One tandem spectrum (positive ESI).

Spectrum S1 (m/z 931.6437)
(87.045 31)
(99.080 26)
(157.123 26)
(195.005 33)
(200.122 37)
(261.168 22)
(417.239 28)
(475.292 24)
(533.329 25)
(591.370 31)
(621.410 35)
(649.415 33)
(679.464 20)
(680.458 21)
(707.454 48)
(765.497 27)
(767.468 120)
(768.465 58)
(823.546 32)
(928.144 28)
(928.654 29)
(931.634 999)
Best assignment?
Low-mass fragments fit 157.123 C9H17O2+, 87.045 C4H7O2+. No formula scored well. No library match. RT 11.3 min.

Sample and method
MS platform: maXis
Method: C18 RP-UHPLC positive maXis
Run type: blank
Dataset: GFOP - Food - Plate16 fruit/veg
